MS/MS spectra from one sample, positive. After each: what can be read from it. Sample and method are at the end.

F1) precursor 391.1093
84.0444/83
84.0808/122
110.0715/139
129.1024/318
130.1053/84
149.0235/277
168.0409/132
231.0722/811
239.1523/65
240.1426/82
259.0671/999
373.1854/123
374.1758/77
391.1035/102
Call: Ion C13H19N4O10+, likely [M+H]+ of C13H18N4O10; structure open. Confidence 0.82. Eluted at 3.0 min. Collision energy 32.
Peak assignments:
- 84.0444: C4H6NO+
- 84.0808: C5H10N+
- 110.0715: C5H8N3+
- 129.1024: C6H13N2O+
- 149.0235: C8H5O3+
- 168.0409: C6H6N3O3+
- 259.0671: C8H11N4O6+

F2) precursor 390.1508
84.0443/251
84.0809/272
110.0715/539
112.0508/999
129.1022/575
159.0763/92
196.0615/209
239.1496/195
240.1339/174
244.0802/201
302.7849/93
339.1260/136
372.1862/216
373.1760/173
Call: Small ions: 159.0763 C6H11N2O3+, 129.1022 C6H13N2O+, 112.0508 C4H6N3O+, 110.0715 C5H8N3+, 84.0809 C5H10N+, 84.0443 C4H6NO+. Commonly read as 110.0715 (histidine immonium), 84.0809 (lysine or pipecolate immonium), 84.0443 (glutamate or glutamine fragment), though other structures fit. No formula scored well. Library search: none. The spectrum may be mixed. Eluted at 2.9 min. Collision energy 32.

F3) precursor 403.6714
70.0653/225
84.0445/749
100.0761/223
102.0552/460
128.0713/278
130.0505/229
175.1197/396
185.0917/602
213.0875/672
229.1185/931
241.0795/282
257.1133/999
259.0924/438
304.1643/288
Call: Small ions: 130.0505 C5H8NO3+, 128.0713 C6H10NO2+, 102.0552 C4H8NO2+, 100.0761 C5H10NO+, 84.0445 C4H6NO+, 70.0653 C4H8N+. Commonly read as 84.0445 (glutamate or glutamine fragment), 70.0653 (proline immonium), though other structures fit. No formula scored well. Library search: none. The spectrum may be mixed. Eluted at 2.9 min. Collision energy 32.

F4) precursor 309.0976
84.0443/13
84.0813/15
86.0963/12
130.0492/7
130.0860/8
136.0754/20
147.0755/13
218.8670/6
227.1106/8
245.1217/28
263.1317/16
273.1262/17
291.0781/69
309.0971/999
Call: Small ions: 130.0860 C6H12NO2+, 86.0963 C5H12N+, 84.0813 C5H10N+, 84.0443 C4H6NO+. Commonly read as 86.0963 (leucine or isoleucine immonium), 84.0813 (lysine or pipecolate immonium), 84.0443 (glutamate or glutamine fragment), though other structures fit. No formula scored well. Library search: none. Eluted at 3.0 min. Collision energy 32.

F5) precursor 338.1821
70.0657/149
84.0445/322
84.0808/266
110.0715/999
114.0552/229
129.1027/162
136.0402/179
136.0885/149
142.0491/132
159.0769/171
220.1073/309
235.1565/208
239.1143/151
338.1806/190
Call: Best ion formula, uncertain: C15H24N5O4+. Confidence 0.64. The spectrum may be mixed. Eluted at 2.9 min. Collision energy 32.
Peak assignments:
- 70.0657: C4H8N+
- 84.0445: C4H6NO+
- 84.0808: C5H10N+
- 110.0715: C5H8N3+
- 114.0552: C5H8NO2+
- 129.1027: C6H13N2O+
- 136.0402: C7H6NO2+
- 136.0885: C9H12O+•
- 159.0769: C6H11N2O3+
- 220.1073: C11H14N3O2+
- 239.1143: C10H15N4O3+ loss of C5H9NO
- 338.1806: precursor

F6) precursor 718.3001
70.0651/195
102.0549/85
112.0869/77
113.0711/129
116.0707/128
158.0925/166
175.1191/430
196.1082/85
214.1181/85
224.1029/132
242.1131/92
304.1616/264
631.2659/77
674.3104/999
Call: Ion C27H44N9O14+, likely [M+H]+ of C27H43N9O14; structure open. Likely class: Polypeptides. Confidence 0.84. Eluted at 3.0 min. Collision energy 32.
Peak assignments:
- 70.0651: C4H8N+
- 102.0549: C4H8NO2+
- 112.0869: C5H10N3+
- 113.0711: C5H9N2O+
- 116.0707: C5H10NO2+
- 158.0925: C6H12N3O2+
- 175.1191: C6H15N4O2+
- 196.1082: C9H14N3O2+
- 214.1181: C9H16N3O3+
- 224.1029: C10H14N3O3+
- 242.1131: C10H16N3O4+
- 304.1616: C11H22N5O5+
- 674.3104: C26H44N9O12+ loss of CO2

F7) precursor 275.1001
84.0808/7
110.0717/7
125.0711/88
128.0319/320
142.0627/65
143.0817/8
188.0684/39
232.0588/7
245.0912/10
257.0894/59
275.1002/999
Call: Tentatively H-Phe-Ser-OH, NC(Cc1ccccc1)C(=O)NC(CO)C(=O)O or a related isomer (C12H16N2O4, [M+Na]+). Confidence 0.51. Eluted at 2.9 min. Collision energy 32.
Structure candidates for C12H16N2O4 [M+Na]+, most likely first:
- Ser-phe, NC(CO)C(=O)NC(Cc1ccccc1)C(=O)O (0.30)
- H-Phe-Ser-OH, NC(Cc1ccccc1)C(=O)NC(CO)C(=O)O (0.29)
- not listed (0.41)
Peak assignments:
- 125.0711: C6H9N2O+
- 128.0319: C3H7NNaO3+
- 142.0627: C8H9NNa+
- 188.0684: C9H11NNaO2+ loss of C3H5NO2
- 257.0894: C12H14N2NaO3+ loss of H2O
- 275.1002: precursor

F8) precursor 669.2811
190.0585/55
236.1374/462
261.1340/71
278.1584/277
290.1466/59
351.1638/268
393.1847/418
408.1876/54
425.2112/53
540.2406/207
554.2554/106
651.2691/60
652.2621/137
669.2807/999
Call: Ion C25H42N8NaO12+, likely [M+Na]+ of C25H42N8O12; structure open. Confidence 0.83. Eluted at 3.1 min. Collision energy 32.
Peak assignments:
- 190.0585: C7H9N3NaO2+
- 236.1374: C10H19N3NaO2+
- 290.1466: C10H20N5O5+
- 651.2691: C25H40N8NaO11+ loss of H2O
- 669.2807: precursor

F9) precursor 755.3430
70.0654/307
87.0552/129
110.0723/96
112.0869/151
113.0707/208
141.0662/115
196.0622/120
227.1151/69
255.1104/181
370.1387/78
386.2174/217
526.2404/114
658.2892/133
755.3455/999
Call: Small ions: 141.0662 C6H9N2O2+, 113.0707 C5H9N2O+, 112.0869 C5H10N3+, 87.0552 C3H7N2O+, 70.0654 C4H8N+. Commonly read as 70.0654 (proline immonium), though other structures fit. No formula scored well. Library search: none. Eluted at 3.0 min. Collision energy 32.

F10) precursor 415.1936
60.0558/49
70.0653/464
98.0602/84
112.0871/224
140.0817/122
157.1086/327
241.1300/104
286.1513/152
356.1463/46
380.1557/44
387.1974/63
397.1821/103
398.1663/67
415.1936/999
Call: Ion C16H27N6O7+, likely [M+H]+ of C16H26N6O7; structure open. Confidence 0.77. Eluted at 3.1 min. Collision energy 32.
Peak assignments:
- 70.0653: C4H8N+
- 98.0602: C5H8NO+
- 112.0871: C5H10N3+
- 140.0817: C6H10N3O+
- 157.1086: C6H13N4O+
- 241.1300: C10H17N4O3+
- 286.1513: C11H20N5O4+
- 356.1463: C15H22N3O7+ loss of CH5N3
- 380.1557: C16H22N5O6+ loss of H2O + NH3
- 397.1821: C16H25N6O6+ loss of H2O
- 398.1663: C16H24N5O7+ loss of NH3
- 415.1936: precursor

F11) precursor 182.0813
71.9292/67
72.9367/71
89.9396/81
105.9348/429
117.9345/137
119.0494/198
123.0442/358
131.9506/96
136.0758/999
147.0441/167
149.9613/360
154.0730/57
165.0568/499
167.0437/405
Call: C9H11NO3, seen as [M+H]+; assigned to Tyrosine, NC(Cc1ccc(O)cc1)C(=O)O. The spectrum may be mixed. Eluted at 3.0 min. Collision energy 32.

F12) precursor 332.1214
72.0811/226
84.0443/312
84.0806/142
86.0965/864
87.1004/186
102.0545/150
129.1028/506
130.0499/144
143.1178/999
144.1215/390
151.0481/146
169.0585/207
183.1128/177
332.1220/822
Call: Tentatively tyrosylglutamine, NC(=O)CCC(NC(=O)C(N)Cc1ccc(O)cc1)C(=O)O or a related isomer (C14H19N3O5, [M+Na]+). A better scan would help confirm this. Confidence 0.53. The spectrum may be mixed. Eluted at 3.0 min. Collision energy 32.
Structure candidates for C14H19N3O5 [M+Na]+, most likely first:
- tyrosylglutamine, NC(=O)CCC(NC(=O)C(N)Cc1ccc(O)cc1)C(=O)O (0.53)
- not listed (0.47)
Peak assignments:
- 72.0811: C4H10N+
- 84.0443: C4H6NO+
- 84.0806: C5H10N+
- 86.0965: C5H12N+
- 102.0545: C4H8NO2+
- 129.1028: C6H13N2O+
- 130.0499: C5H8NO3+
- 143.1178: C7H15N2O+
- 151.0481: C5H8N2NaO2+
- 169.0585: C5H10N2NaO3+
- 183.1128: C9H15N2O2+
- 332.1220: precursor

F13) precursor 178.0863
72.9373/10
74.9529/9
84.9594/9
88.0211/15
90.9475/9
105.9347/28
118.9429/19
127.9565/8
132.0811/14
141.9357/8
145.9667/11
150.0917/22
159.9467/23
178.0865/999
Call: Best ion formula, uncertain: C10H12NO2+. Eluted at 2.9 min. Collision energy 32.

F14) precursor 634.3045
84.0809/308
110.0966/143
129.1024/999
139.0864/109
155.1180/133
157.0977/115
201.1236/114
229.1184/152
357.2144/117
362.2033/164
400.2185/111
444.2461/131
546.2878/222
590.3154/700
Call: Mass differences fit CO2 to 590.3154. Small ions: 157.0977 C7H13N2O2+, 155.1180 C8H15N2O+, 139.0864 C7H11N2O+, 129.1024 C6H13N2O+, 110.0966 C7H12N+, 84.0809 C5H10N+. Commonly read as 84.0809 (lysine or pipecolate immonium), though other structures fit. No formula scored well. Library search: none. Eluted at 3.1 min. Collision energy 32.

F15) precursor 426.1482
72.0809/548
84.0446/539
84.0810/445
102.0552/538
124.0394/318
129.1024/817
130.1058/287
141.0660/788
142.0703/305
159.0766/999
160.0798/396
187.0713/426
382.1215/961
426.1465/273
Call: Best ion formula, uncertain: C16H25N3NaO9+. Another ion of the same compound would help confirm this. Confidence 0.81. The spectrum may be mixed. Eluted at 2.9 min. Collision energy 32.
Peak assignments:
- 72.0809: C4H10N+
- 84.0446: C4H6NO+
- 84.0810: C5H10N+
- 102.0552: C4H8NO2+
- 124.0394: C6H6NO2+
- 129.1024: C6H13N2O+
- 141.0660: C6H9N2O2+
- 159.0766: C6H11N2O3+
- 187.0713: C7H11N2O4+
- 382.1215: C14H21N3NaO8+ loss of C2H4O
- 426.1465: precursor

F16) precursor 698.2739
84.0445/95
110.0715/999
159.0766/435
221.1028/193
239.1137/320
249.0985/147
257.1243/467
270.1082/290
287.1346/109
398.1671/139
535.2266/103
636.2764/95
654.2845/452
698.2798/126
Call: Mass differences fit CO2 to 654.2845. Small ions: 159.0766 C6H11N2O3+, 110.0715 C5H8N3+, 84.0445 C4H6NO+. Commonly read as 110.0715 (histidine immonium), though other structures fit. No formula scored well. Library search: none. Eluted at 3.1 min. Collision energy 32.

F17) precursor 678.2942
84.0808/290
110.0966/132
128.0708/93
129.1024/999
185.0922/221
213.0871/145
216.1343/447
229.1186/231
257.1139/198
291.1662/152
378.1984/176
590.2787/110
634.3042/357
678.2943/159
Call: Mass differences fit CO2 to 634.3042. Small ions: 129.1024 C6H13N2O+, 128.0708 C6H10NO2+, 110.0966 C7H12N+, 84.0808 C5H10N+. Commonly read as 84.0808 (lysine or pipecolate immonium), though other structures fit. No formula scored well. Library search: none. Eluted at 2.8 min. Collision energy 32.

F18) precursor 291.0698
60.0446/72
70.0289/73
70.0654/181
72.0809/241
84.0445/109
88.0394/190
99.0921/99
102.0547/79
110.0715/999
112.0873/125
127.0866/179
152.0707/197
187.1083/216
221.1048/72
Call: [M+Na]+ of C10H12N4O5; best candidate, uncertain: Inosine, O=c1nc[nH]c2c1ncn2C1OC(CO)C(O)C1O. A better scan would help confirm this. Confidence 0.58. The spectrum may be mixed. Eluted at 2.8 min. Collision energy 32.
Structure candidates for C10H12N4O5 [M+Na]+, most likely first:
- Inosine, O=c1nc[nH]c2c1ncn2C1OC(CO)C(O)C1O (0.58)
- O=C1N=CN=C2C1C=NN2C1OC(CO)C(O)C1O (0.08)
- 2-(hydroxymethyl)-5-(7H-purin-6-yloxy)oxolane-3,4-diol, OCC1OC(Oc2ncnc3nc[nH]c23)C(O)C1O (0.03)
- not listed (0.31)
Peak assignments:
- 60.0446: C2H6NO+
- 70.0289: C3H4NO+
- 70.0654: C4H8N+
- 72.0809: C4H10N+
- 84.0445: C4H6NO+
- 88.0394: C3H6NO2+
- 102.0547: C4H8NO2+
- 110.0715: C5H8N3+
- 112.0873: C5H10N3+
- 127.0866: C6H11N2O+
- 152.0707: C8H10NO2+

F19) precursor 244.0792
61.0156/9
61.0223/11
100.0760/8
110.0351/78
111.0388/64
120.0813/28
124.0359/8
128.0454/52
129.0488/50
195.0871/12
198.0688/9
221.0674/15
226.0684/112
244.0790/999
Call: Composition C8H15NNaO6+; not identified further. A better scan would help confirm this. Eluted at 2.9 min. Collision energy 32.

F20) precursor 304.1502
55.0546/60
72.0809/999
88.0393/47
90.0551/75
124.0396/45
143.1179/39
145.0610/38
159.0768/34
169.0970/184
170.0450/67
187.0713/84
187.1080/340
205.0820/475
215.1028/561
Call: Ion C12H22N3O6+, likely [M+H]+ of C12H21N3O6; structure open. Likely class: Polypeptides. Confidence 1.00. Eluted at 2.8 min. Collision energy 32.
Structure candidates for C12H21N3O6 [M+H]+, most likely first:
- Val-Asp-Ala, CC(NC(=O)C(CC(=O)O)NC(=O)C(N)C(C)C)C(=O)O (0.30)
- not listed (0.70)
Peak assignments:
- 55.0546: C4H7+
- 72.0809: C4H10N+
- 88.0393: C3H6NO2+
- 90.0551: C3H8NO2+
- 124.0396: C6H6NO2+
- 169.0970: C8H13N2O2+
- 170.0450: C7H8NO4+
- 187.0713: C7H11N2O4+
- 187.1080: C8H15N2O3+
- 205.0820: C7H13N2O5+ loss of C5H9NO
- 215.1028: C9H15N2O4+ loss of C3H7NO2

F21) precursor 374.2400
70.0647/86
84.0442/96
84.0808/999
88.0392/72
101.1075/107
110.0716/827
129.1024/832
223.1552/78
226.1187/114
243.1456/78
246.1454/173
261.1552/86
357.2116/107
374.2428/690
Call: Candidate ion formulas, none certain: C16H32N5O5+ (86% of fragment height). The first would be C16H31N5O5 as [M+H]+. If C16H32N5O5+: assigned ions: 261.1552 C10H21N4O4+, 246.1454 C10H20N3O4+, 243.1456 C10H19N4O3+, 226.1187 C10H16N3O3+, 223.1552 C11H19N4O+, 129.1024 C6H13N2O+, 110.0716 C5H8N3+, 101.1075 C5H13N2+, 88.0392 C3H6NO2+, 84.0808 C5H10N+, 84.0442 C4H6NO+, 70.0647 C4H8N+. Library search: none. The spectrum may be mixed. Eluted at 2.9 min. Collision energy 32.

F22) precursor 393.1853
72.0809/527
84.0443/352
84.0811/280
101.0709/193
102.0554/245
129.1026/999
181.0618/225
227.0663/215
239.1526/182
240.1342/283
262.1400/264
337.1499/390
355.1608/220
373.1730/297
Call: Small ions: 129.1026 C6H13N2O+, 102.0554 C4H8NO2+, 101.0709 C4H9N2O+, 84.0811 C5H10N+, 84.0443 C4H6NO+, 72.0809 C4H10N+. Commonly read as 84.0811 (lysine or pipecolate immonium), 84.0443 (glutamate or glutamine fragment), though other structures fit. No formula scored well. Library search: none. The spectrum may be mixed. Eluted at 2.8 min. Collision energy 32.

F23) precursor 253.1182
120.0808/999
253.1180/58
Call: Likely H-Phe-Ser-OH, NC(Cc1ccccc1)C(=O)NC(CO)C(=O)O or a close isomer (C12H16N2O4, [M+H]+). Confidence 0.79. Eluted at 2.9 min. Collision energy 32.
Structure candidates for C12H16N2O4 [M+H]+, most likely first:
- H-Phe-Ser-OH, NC(Cc1ccccc1)C(=O)NC(CO)C(=O)O (0.79)
- not listed (0.21)
Peak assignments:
- 120.0808: C8H10N+
- 253.1180: precursor

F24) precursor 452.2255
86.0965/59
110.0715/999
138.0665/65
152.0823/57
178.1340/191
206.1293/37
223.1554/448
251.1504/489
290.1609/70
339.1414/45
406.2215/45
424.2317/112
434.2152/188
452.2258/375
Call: Best ion formula, uncertain: C19H30N7O6+. Confidence 0.83. Eluted at 2.8 min. Collision energy 32.
Peak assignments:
- 86.0965: C5H12N+
- 110.0715: C5H8N3+
- 138.0665: C6H8N3O+
- 152.0823: C7H10N3O+
- 178.1340: C10H16N3+
- 223.1554: C11H19N4O+
- 251.1504: C12H19N4O2+
- 339.1414: C13H19N6O5+
- 406.2215: C18H28N7O4+ loss of CH2O2
- 424.2317: C18H30N7O5+ loss of CO
- 434.2152: C19H28N7O5+ loss of H2O
- 452.2258: precursor

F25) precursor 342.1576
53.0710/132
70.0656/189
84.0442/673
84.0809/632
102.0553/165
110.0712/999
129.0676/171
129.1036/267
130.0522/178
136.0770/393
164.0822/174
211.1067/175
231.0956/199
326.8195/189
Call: Small ions: 110.0712 C5H8N3+, 102.0553 C4H8NO2+, 84.0809 C5H10N+, 84.0442 C4H6NO+, 70.0656 C4H8N+. Commonly read as 110.0712 (histidine immonium), 84.0809 (lysine or pipecolate immonium), 84.0442 (glutamate or glutamine fragment), though other structures fit. Candidate ion formulas, none certain: C16H25ClN3O3+ (55% of fragment height). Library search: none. Eluted at 2.8 min. Collision energy 32.

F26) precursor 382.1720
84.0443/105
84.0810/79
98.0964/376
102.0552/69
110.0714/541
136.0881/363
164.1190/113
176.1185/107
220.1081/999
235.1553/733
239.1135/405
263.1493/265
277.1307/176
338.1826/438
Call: Composition C15H28NO10+; not identified further. A better scan would help confirm this. Eluted at 2.9 min. Collision energy 32.

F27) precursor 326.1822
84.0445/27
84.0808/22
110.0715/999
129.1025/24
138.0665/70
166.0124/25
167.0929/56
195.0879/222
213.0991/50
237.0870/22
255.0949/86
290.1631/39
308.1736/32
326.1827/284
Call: Ion C14H24N5O4+, likely [M+H]+ of C14H23N5O4; structure open. Confidence 0.98. The spectrum may be mixed. Eluted at 2.8 min. Collision energy 32.
Structure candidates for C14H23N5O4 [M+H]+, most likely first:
- CC(C)CC(NC(=O)CNC(=O)C(N)Cc1cnc[nH]1)C(=O)O (0.06)
- CCC(C)C(NC(=O)CNC(=O)C(N)Cc1cnc[nH]1)C(=O)O (0.05)
- not listed (0.89)
Peak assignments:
- 110.0715: C5H8N3+
- 138.0665: C6H8N3O+
- 167.0929: C7H11N4O+
- 195.0879: C8H11N4O2+
- 213.0991: C8H13N4O3+
- 326.1827: precursor

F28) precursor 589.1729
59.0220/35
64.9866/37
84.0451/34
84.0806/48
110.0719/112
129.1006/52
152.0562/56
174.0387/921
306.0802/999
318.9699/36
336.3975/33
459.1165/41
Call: Best ion formula, uncertain: C20H26N10NaO10+. Another ion of the same compound would help confirm this. Confidence 0.63. Eluted at 2.8 min. Collision energy 32.
Peak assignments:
- 84.0806: C5H10N+
- 110.0719: C5H8N3+
- 174.0387: C5H5N5NaO+

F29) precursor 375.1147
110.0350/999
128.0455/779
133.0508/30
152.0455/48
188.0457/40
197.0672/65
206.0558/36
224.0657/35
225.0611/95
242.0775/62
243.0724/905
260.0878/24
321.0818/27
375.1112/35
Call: [M+H]+ of C13H18N4O9, probably Nc1c(C(=O)NC(CC(=O)O)C(=O)O)ncn1C1OC(CO)C(O)C1O. Confidence 0.74. Eluted at 2.9 min. Collision energy 32.
Structure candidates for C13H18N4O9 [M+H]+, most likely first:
- Nc1c(C(=O)NC(CC(=O)O)C(=O)O)ncn1C1OC(CO)C(O)C1O (0.74)
- not listed (0.26)
Peak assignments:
- 110.0350: C4H4N3O+
- 128.0455: C4H6N3O2+
- 152.0455: C6H6N3O2+
- 197.0672: C7H9N4O3+
- 242.0775: C9H12N3O5+ from *C(=O)c1ncn(C2OC(CO)C(O)C2O)c1N
- 243.0724: C8H11N4O5+ from *n1cnc(C(=O)NC(CC(=O)O)C(=O)O)c1N
- 375.1112: precursor

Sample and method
Sample origin: Homo sapiens
Acquired on: Thermo Q Exactive HF-X Orbitrap
Birth outcome: Not-live birth
Clinical group: low semen quality
Material: seminal plasma
Sample: seminal quality: LSQ
Study: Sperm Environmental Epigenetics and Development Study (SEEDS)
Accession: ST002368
